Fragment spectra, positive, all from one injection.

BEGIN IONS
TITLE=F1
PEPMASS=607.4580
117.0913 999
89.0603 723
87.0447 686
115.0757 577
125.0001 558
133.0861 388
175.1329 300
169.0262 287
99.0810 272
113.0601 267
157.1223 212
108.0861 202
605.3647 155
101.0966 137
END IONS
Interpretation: By mass alone: 89.0603 C4H9O2+, 87.0447 C4H7O2+. Possible markers: 89.0603 (polyethylene glycol unit). No confident formula. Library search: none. tR 27.7 min.

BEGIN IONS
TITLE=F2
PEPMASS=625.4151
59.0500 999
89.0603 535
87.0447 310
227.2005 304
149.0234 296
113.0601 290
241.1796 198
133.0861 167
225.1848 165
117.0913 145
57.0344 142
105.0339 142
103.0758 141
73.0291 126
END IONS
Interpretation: By mass alone: 89.0603 C4H9O2+, 87.0447 C4H7O2+, 73.0291 C3H5O2+, 59.0500 C3H7O+, 57.0344 C3H5O+. Possible markers: 89.0603 (polyethylene glycol unit). No confident formula. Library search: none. tR 27.7 min.

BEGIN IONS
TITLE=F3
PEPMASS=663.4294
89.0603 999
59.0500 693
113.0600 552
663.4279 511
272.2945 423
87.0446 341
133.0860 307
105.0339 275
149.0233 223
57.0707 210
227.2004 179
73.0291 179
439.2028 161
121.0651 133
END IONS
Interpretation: By mass alone: 89.0603 C4H9O2+, 87.0446 C4H7O2+, 73.0291 C3H5O2+, 59.0500 C3H7O+, 57.0707 C4H9+. Possible markers: 89.0603 (polyethylene glycol unit). No confident formula. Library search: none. tR 27.7 min.

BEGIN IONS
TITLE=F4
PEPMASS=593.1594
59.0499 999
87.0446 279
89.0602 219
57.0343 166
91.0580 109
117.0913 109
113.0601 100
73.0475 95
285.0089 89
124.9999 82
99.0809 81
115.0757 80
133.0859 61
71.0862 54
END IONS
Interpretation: Reads as siloxane background ion. A better scan would help confirm this. Confidence 0.93. tR 27.8 min.

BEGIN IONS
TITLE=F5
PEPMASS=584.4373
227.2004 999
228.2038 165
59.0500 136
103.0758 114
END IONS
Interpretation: Likely CCCCCCCCCCCC(=O)OCCOCCOCCOCCOCCOCCOCCOCCOC or a close isomer (C29H58O10, [M+NH4]+). Confidence 0.73. tR 27.8 min.
Peaks:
- 227.2004 C14H27O2+
- 103.0758 C5H11O2+
- 59.0500 C3H7O+
Structure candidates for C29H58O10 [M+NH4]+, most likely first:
- 0.73 CCCCCCCCCCCC(=O)OCCOCCOCCOCCOCCOCCOCCOCCOC
- 0.27 none of these

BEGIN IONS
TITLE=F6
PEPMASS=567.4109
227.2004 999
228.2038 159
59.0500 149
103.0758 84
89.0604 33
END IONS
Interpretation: Tentatively CCCCCCCCCCCC(=O)OCCOCCOCCOCCOCCOCCOCCOCCOC or a related isomer (C29H58O10, [M+H]+). Confidence 0.69. tR 27.8 min.
Peaks:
- 227.2004 C14H27O2+
- 103.0758 C5H11O2+
- 59.0500 C3H7O+
Structure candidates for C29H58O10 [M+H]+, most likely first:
- 0.69 CCCCCCCCCCCC(=O)OCCOCCOCCOCCOCCOCCOCCOCCOC
- 0.31 none of these

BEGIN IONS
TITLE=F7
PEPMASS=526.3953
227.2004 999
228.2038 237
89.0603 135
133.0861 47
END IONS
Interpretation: Tentatively CCCCCCCCCCCC(=O)OCCOCCOCCOCCOCCOCCOCCO or a related isomer (C26H52O9, [M+NH4]+). Confidence 0.52. tR 27.8 min.
Peaks:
- 227.2004 C14H27O2+
- 89.0603 C4H9O2+
Structure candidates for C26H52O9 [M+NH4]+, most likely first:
- 0.40 CCCCCCCCCCCC(=O)OCCOCCOCCOCCOCCOCCOCCO
- 0.60 none of these

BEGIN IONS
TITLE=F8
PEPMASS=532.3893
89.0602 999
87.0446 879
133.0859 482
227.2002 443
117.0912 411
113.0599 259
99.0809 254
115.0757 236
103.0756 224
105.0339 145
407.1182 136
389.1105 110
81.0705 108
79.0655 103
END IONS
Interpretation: By mass alone: 89.0602 C4H9O2+, 87.0446 C4H7O2+, 81.0705 C6H9+. Possible markers: 89.0602 (polyethylene glycol unit). No confident formula. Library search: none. tR 27.8 min.

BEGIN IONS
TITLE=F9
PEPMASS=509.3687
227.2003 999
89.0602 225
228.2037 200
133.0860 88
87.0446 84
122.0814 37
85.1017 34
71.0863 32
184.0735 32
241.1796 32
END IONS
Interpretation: Best ion formula, uncertain: C26H53O9+. Confidence 0.77. tR 27.8 min.
Peaks:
- 227.2003 C14H27O2+
- 89.0602 C4H9O2+
- 87.0446 C4H7O2+

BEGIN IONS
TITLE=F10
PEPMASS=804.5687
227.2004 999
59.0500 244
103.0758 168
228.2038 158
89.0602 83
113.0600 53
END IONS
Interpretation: Likely CCCCCCCCCCCC(=O)OCCOCCOCCOCCOCCOCCOCCOCCOCCOCCOCCOCCOCCOC or a close isomer (C39H78O15, [M+NH4]+). Confidence 0.70. tR 27.9 min.
Peaks:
- 227.2004 C14H27O2+
- 113.0600 C6H9O2+
- 103.0758 C5H11O2+
- 89.0602 C4H9O2+
- 59.0500 C3H7O+
Structure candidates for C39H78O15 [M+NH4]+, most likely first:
- 0.70 CCCCCCCCCCCC(=O)OCCOCCOCCOCCOCCOCCOCCOCCOCCOCCOCCOCCOCCOC
- 0.30 none of these

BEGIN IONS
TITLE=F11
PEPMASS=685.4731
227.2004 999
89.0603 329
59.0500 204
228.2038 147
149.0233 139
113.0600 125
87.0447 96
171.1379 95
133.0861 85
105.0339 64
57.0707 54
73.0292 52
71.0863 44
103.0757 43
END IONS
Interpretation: Tentatively CCCCCCCCCCCC(=O)OCCOCCOCCOCCOCCOCCOCCOCCOCCOCCOCCO or a related isomer (C34H68O13, [M+H]+). Confidence 0.51. tR 27.9 min.
Peaks:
- 227.2004 C14H27O2+
- 171.1379 C10H19O2+
- 113.0600 C6H9O2+
- 105.0339 C7H5O+
- 103.0757 C5H11O2+
- 89.0603 C4H9O2+
- 87.0447 C4H7O2+
- 73.0292 C3H5O2+
- 71.0863 C5H11+
- 59.0500 C3H7O+
- 57.0707 C4H9+
Structure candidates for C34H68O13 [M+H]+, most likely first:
- 0.35 CCCCCCCCCCCC(=O)OCCOCCOCCOCCOCCOCCOCCOCCOCCOCCOCCO
- 0.65 none of these

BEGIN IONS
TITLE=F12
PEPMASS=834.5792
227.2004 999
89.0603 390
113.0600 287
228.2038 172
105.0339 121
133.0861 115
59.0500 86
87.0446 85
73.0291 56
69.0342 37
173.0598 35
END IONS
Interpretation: Likely CCCCCCCCCCCC(=O)OCCOCCOCCOCCOCCOCCOCCOCCOCCOCCOCCOCCOCCOCCO or a close isomer (C40H80O16, [M+NH4]+). Confidence 0.71. tR 27.9 min.
Peaks:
- 227.2004 C14H27O2+
- 113.0600 C6H9O2+
- 105.0339 C7H5O+
- 89.0603 C4H9O2+
- 87.0446 C4H7O2+
- 73.0291 C3H5O2+
- 59.0500 C3H7O+
Structure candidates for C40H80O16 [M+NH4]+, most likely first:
- 0.71 CCCCCCCCCCCC(=O)OCCOCCOCCOCCOCCOCCOCCOCCOCCOCCOCCOCCOCCOCCO
- 0.29 none of these

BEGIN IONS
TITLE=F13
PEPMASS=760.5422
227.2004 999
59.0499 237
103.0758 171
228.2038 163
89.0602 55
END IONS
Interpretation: Tentatively CCCCCCCCCCCC(=O)OCCOCCOCCOCCOCCOCCOCCOCCOCCOCCOCCOCCOC or a related isomer (C37H74O14, [M+NH4]+). Class: Fatty Acyls. Confidence 0.69. tR 27.9 min.
Peaks:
- 227.2004 C14H27O2+
- 103.0758 C5H11O2+
- 89.0602 C4H9O2+
- 59.0499 C3H7O+
Structure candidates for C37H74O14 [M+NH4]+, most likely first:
- 0.69 CCCCCCCCCCCC(=O)OCCOCCOCCOCCOCCOCCOCCOCCOCCOCCOCCOCCOC
- 0.31 none of these

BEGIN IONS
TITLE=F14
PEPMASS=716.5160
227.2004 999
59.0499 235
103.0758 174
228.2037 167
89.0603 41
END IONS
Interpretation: Tentatively CCCCCCCCCCCC(=O)OCCOCCOCCOCCOCCOCCOCCOCCOCCOCCOCCOC or a related isomer (C35H70O13, [M+NH4]+). Confidence 0.64. tR 27.9 min.
Peaks:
- 227.2004 C14H27O2+
- 103.0758 C5H11O2+
- 89.0603 C4H9O2+
- 59.0499 C3H7O+
Structure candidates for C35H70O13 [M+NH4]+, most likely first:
- 0.64 CCCCCCCCCCCC(=O)OCCOCCOCCOCCOCCOCCOCCOCCOCCOCCOCCOC
- 0.36 none of these

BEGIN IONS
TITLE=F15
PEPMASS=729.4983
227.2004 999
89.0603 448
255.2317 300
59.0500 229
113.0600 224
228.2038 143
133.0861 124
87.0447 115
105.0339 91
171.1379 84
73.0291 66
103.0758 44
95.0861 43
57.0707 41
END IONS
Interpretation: Tentatively CCCCCCCCCCCC(=O)OCCOCCOCCOCCOCCOCCOCCOCCOCCOCCOCCOCCO or a related isomer (C36H72O14, [M+H]+). Confidence 0.51. tR 28.0 min.
Peaks:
- 255.2317 C16H31O2+
- 227.2004 C14H27O2+
- 171.1379 C10H19O2+
- 113.0600 C6H9O2+
- 105.0339 C7H5O+
- 103.0758 C5H11O2+
- 95.0861 C7H11+
- 89.0603 C4H9O2+
- 87.0447 C4H7O2+
- 73.0291 C3H5O2+
- 59.0500 C3H7O+
- 57.0707 C4H9+
Structure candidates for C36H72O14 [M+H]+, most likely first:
- 0.37 CCCCCCCCCCCC(=O)OCCOCCOCCOCCOCCOCCOCCOCCOCCOCCOCCOCCO
- 0.63 none of these

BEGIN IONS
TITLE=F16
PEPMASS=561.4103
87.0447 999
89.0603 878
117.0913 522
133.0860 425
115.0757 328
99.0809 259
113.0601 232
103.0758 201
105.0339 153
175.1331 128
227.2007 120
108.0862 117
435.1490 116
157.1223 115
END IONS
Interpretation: By mass alone: 89.0603 C4H9O2+, 87.0447 C4H7O2+. Possible markers: 89.0603 (polyethylene glycol unit). Ranked ion formulas (unconfirmed): C29H57N2O8+ (score 0.12, explains 86%). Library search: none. tR 28.0 min.

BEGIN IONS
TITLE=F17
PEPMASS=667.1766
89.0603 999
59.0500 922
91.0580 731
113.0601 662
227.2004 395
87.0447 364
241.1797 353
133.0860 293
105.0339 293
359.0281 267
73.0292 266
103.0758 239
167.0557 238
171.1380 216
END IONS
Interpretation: By mass alone: 89.0603 C4H9O2+, 87.0447 C4H7O2+, 73.0292 C3H5O2+, 59.0500 C3H7O+. Possible markers: 89.0603 (polyethylene glycol unit). No confident formula. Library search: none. tR 28.0 min.

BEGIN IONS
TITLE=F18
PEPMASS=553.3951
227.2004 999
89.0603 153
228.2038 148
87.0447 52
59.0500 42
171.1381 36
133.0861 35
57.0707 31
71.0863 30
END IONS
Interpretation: Best ion formula, uncertain: C28H57O10+. Confidence 0.80. tR 28.0 min.
Peaks:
- 227.2004 C14H27O2+
- 89.0603 C4H9O2+
- 87.0447 C4H7O2+
- 59.0500 C3H7O+

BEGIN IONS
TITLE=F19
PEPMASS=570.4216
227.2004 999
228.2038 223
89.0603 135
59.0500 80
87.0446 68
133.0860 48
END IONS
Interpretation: Tentatively CCCCCCCCCCCC(=O)OCCOCCOCCOCCOCCOCCOCCOCCO or a related isomer (C28H56O10, [M+NH4]+). Class: Fatty Acyls. Confidence 0.60. tR 28.0 min.
Peaks:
- 227.2004 C14H27O2+
- 89.0603 C4H9O2+
- 87.0446 C4H7O2+
- 59.0500 C3H7O+
Structure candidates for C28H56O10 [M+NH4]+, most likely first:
- 0.60 CCCCCCCCCCCC(=O)OCCOCCOCCOCCOCCOCCOCCOCCO
- 0.40 none of these

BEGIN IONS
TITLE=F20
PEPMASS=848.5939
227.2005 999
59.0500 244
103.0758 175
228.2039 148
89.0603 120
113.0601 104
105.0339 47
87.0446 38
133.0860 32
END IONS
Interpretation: Likely CCCCCCCCCCCC(=O)OCCOCCOCCOCCOCCOCCOCCOCCOCCOCCOCCOCCOCCOCCOC or a close isomer (C41H82O16, [M+NH4]+). Confidence 0.74. tR 28.0 min.
Peaks:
- 227.2005 C14H27O2+
- 113.0601 C6H9O2+
- 105.0339 C7H5O+
- 103.0758 C5H11O2+
- 89.0603 C4H9O2+
- 59.0500 C3H7O+
Structure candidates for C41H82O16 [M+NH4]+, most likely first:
- 0.74 CCCCCCCCCCCC(=O)OCCOCCOCCOCCOCCOCCOCCOCCOCCOCCOCCOCCOCCOCCOC
- 0.26 none of these

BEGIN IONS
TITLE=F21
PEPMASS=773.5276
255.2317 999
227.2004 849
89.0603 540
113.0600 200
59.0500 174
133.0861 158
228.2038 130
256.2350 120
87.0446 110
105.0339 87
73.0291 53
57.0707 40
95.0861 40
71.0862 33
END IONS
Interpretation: Best ion formula, uncertain: C38H77O15+. A better scan would help confirm this. Confidence 0.67. tR 28.1 min.
Peaks:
- 255.2317 C16H31O2+
- 227.2004 C14H27O2+
- 113.0600 C6H9O2+
- 105.0339 C7H5O+
- 89.0603 C4H9O2+
- 87.0446 C4H7O2+
- 73.0291 C3H5O2+
- 59.0500 C3H7O+
- 57.0707 C4H9+
Structure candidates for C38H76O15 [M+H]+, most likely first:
- 0.45 CCCCCCCCCCCC(=O)OCCOCCOCCOCCOCCOCCOCCOCCOCCOCCOCCOCCOCCO
- 0.55 none of these

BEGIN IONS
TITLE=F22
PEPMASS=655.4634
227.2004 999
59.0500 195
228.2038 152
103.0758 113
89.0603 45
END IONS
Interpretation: Tentatively CCCCCCCCCCCC(=O)OCCOCCOCCOCCOCCOCCOCCOCCOCCOCCOC or a related isomer (C33H66O12, [M+H]+). Confidence 0.57. tR 28.1 min.
Peaks:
- 227.2004 C14H27O2+
- 103.0758 C5H11O2+
- 89.0603 C4H9O2+
- 59.0500 C3H7O+
Structure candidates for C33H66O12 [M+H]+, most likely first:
- 0.57 CCCCCCCCCCCC(=O)OCCOCCOCCOCCOCCOCCOCCOCCOCCOCCOC
- 0.43 none of these

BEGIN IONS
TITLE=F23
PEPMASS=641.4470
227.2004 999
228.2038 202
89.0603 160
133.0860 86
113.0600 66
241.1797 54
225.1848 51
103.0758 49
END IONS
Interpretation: Tentatively CCCCCCCCCCCC(=O)OCCOCCOCCOCCOCCOCCOCCOCCOCCOCCO or a related isomer (C32H64O12, [M+H]+). Class: Fatty Acyls. Confidence 0.52. tR 28.1 min.
Peaks:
- 241.1797 C14H25O3+
- 227.2004 C14H27O2+
- 225.1848 C14H25O2+
- 113.0600 C6H9O2+
- 103.0758 C5H11O2+
- 89.0603 C4H9O2+
Structure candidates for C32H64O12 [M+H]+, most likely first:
- 0.45 CCCCCCCCCCCC(=O)OCCOCCOCCOCCOCCOCCOCCOCCOCCOCCO
- 0.55 none of these

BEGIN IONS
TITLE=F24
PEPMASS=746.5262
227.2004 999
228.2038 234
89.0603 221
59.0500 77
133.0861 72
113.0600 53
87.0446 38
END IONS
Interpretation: Tentatively CCCCCCCCCCCC(=O)OCCOCCOCCOCCOCCOCCOCCOCCOCCOCCOCCOCCO or a related isomer (C36H72O14, [M+NH4]+). Confidence 0.52. tR 28.1 min.
Peaks:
- 227.2004 C14H27O2+
- 113.0600 C6H9O2+
- 89.0603 C4H9O2+
- 59.0500 C3H7O+
Structure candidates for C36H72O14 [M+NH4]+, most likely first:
- 0.37 CCCCCCCCCCCC(=O)OCCOCCOCCOCCOCCOCCOCCOCCOCCOCCOCCOCCO
- 0.63 none of these

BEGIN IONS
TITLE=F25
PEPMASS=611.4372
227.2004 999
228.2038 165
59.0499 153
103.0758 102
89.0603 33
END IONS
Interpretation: Likely CCCCCCCCCCCC(=O)OCCOCCOCCOCCOCCOCCOCCOCCOCCOC or a close isomer (C31H62O11, [M+H]+). Confidence 0.71. tR 28.1 min.
Peaks:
- 227.2004 C14H27O2+
- 103.0758 C5H11O2+
- 59.0499 C3H7O+
Structure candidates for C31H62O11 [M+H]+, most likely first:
- 0.71 CCCCCCCCCCCC(=O)OCCOCCOCCOCCOCCOCCOCCOCCOCCOC
- 0.29 none of these

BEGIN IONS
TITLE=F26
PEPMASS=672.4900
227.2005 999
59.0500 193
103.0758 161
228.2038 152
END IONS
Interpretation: Likely CCCCCCCCCCCC(=O)OCCOCCOCCOCCOCCOCCOCCOCCOCCOCCOC or a close isomer (C33H66O12, [M+NH4]+). Class: Fatty Acyls. Confidence 0.71. tR 28.2 min.
Peaks:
- 227.2005 C14H27O2+
- 103.0758 C5H11O2+
- 59.0500 C3H7O+
Structure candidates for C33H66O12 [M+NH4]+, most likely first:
- 0.71 CCCCCCCCCCCC(=O)OCCOCCOCCOCCOCCOCCOCCOCCOCCOCCOC
- 0.29 none of these

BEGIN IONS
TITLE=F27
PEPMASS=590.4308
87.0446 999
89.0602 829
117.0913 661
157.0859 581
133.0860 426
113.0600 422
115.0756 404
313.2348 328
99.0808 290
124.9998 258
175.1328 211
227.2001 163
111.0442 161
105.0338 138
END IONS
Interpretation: By mass alone: 89.0602 C4H9O2+, 87.0446 C4H7O2+. Possible markers: 89.0602 (polyethylene glycol unit). No confident formula. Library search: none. tR 28.2 min.

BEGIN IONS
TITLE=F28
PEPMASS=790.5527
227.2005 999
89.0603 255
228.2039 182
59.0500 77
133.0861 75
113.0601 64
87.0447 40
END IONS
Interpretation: By mass alone: 89.0603 C4H9O2+, 59.0500 C3H7O+. Possible markers: 89.0603 (polyethylene glycol unit). No confident formula. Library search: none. tR 28.3 min.

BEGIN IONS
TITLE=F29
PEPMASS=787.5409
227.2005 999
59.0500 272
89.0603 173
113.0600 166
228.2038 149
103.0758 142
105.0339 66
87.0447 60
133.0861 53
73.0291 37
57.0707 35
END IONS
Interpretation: Tentatively CCCCCCCCCCCC(=O)OCCOCCOCCOCCOCCOCCOCCOCCOCCOCCOCCOCCOCCOC or a related isomer (C39H78O15, [M+H]+). Confidence 0.51. tR 28.3 min.
Peaks:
- 227.2005 C14H27O2+
- 113.0600 C6H9O2+
- 105.0339 C7H5O+
- 103.0758 C5H11O2+
- 89.0603 C4H9O2+
- 87.0447 C4H7O2+
- 59.0500 C3H7O+
Structure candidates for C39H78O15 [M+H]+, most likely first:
- 0.51 CCCCCCCCCCCC(=O)OCCOCCOCCOCCOCCOCCOCCOCCOCCOCCOCCOCCOCCOC
- 0.49 none of these

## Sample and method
Source: Theonella swinhoei
Instrument: Q Exactive
Study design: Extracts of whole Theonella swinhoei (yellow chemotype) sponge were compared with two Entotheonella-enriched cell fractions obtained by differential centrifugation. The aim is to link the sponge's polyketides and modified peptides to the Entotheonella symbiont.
Sample metadata: strain: yellow chemotype
Data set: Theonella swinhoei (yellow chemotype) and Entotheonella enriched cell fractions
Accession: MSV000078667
